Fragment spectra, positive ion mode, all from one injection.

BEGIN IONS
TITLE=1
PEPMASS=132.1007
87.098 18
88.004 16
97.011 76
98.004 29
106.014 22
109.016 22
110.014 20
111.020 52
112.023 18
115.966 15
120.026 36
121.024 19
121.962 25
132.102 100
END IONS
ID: Tentative composition C6H14NO2+. A better scan would help confirm this. Much of the strong signal is not assigned to this ion. Retention 9.6 min.

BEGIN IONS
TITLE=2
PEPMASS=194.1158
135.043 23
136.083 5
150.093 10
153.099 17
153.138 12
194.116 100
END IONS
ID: Tentative composition C11H16NO2+. A better scan would help confirm this. Retention 9.6 min.

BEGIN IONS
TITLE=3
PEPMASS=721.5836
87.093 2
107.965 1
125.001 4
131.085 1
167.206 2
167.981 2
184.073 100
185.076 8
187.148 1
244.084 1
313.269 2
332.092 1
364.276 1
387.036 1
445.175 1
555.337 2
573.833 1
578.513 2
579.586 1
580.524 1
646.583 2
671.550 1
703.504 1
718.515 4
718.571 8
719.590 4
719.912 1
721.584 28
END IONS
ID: Likely formula C39H81N2O7P ([M+H]+, ion C39H82N2O7P+). Confidence 0.81. Retention 9.8 min.
Fragment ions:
- 184.073 C5H15NO4P+
- 721.584 C39H82N2O7P+ precursor

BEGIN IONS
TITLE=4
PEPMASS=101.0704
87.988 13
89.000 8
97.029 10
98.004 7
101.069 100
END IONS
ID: Tentative composition C4H9N2O+. Retention 9.8 min.

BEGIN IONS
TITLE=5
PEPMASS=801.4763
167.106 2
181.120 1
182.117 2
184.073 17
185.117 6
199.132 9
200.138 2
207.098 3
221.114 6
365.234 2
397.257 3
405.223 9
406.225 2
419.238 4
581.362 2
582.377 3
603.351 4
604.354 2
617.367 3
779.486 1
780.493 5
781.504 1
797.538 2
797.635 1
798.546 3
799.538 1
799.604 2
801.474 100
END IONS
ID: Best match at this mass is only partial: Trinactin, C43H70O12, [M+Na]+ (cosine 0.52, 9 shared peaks). Retention 9.9 min.

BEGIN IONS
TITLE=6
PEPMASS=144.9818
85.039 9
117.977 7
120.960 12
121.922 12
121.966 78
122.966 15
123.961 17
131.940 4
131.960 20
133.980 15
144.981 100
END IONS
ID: Likely inorganic or metal-containing ion. Confidence 0.80. Retention 10.0 min.

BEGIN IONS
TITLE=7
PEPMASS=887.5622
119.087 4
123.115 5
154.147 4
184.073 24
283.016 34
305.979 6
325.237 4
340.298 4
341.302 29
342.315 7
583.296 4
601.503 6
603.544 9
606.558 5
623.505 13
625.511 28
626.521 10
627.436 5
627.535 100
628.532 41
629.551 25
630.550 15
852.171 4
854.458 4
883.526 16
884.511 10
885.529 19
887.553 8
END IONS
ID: Likely the lipid PI 38:4 (C47H83O13P, [M+H]+). Confidence 0.75. Retention 10.1 min.
Fragment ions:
- 283.016 C15H8O4P+
- 325.237 C19H33O4+
- 341.302 C21H41O3+
- 601.503 C35H69O7+
- 627.436 C35H64O7P+
- 627.535 C41H71O4+
- 629.551 C41H73O4+
- 887.553 C47H84O13P+ precursor

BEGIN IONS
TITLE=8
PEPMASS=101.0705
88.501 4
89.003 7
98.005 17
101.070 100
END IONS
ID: Tentative composition C4H9N2O+. A better scan would help confirm this. Retention 10.3 min.

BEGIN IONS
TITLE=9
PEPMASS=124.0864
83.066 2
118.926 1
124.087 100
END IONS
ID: Tentative composition C6H10N3+. A better scan would help confirm this. Retention 10.3 min.

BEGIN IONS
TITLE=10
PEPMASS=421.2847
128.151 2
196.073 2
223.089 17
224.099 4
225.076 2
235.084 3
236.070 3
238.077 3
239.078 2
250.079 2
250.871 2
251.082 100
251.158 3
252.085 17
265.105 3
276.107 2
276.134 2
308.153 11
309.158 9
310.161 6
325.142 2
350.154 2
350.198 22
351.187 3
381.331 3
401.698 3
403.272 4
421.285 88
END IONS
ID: Tentative composition C27H37N2O2+. A better scan would help confirm this. Confidence 0.73. Retention 10.4 min.
Structure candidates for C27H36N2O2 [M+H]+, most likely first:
- 1-(2-ethylhexylamino)-4-(pentylamino)anthracene-9,10-dione, CCCCCNc1ccc(NCC(CC)CCCC)c2c1C(=O)c1ccccc1C2=O (0.09)
- CCCCC(CC)CNc1ccc(NCCC(C)C)c2c1C(=O)c1ccccc1C2=O (0.05)
- not listed (0.86)
Fragment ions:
- 251.082 C15H11N2O2+ loss of C12H26
- 309.158 C19H21N2O2+ loss of C8H16
- 403.272 C27H35N2O+ loss of H2O
- 421.285 C27H37N2O2+ precursor

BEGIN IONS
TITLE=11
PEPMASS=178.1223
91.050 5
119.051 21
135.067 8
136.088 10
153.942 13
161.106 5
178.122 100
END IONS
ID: Likely formula C11H15NO ([M+H]+, ion C11H16NO+). Retention 10.4 min.

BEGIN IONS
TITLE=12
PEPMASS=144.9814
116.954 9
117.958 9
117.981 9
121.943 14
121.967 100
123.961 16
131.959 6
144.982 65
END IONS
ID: Likely inorganic or metal-containing ion. Confidence 0.80. Retention 10.5 min.

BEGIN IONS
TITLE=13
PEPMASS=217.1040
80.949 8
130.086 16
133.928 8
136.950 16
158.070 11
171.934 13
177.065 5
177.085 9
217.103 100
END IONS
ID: Likely inorganic or metal-containing ion. A better scan would help confirm this. Confidence 0.73. Retention 10.7 min.

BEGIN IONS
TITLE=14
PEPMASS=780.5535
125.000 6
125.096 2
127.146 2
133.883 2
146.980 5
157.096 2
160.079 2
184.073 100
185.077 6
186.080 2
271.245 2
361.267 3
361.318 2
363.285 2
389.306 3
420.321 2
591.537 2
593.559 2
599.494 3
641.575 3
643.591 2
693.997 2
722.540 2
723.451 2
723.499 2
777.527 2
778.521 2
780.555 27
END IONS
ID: Likely formula C44H78NO8P ([M+H]+, ion C44H79NO8P+). A better scan would help confirm this. Confidence 0.90. Retention 10.8 min.
Fragment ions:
- 125.000 C2H6O4P+
- 184.073 C5H15NO4P+
- 780.555 C44H79NO8P+ precursor

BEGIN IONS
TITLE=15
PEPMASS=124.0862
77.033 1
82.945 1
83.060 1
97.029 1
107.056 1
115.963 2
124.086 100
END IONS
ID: Tentative composition C6H10N3+. Retention 10.9 min.

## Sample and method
Acquired on: maXis
Preparation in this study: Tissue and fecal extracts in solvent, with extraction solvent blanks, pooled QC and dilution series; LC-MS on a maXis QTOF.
Run type: pooled QC
Data set: CalTech murine model autism study
Tags: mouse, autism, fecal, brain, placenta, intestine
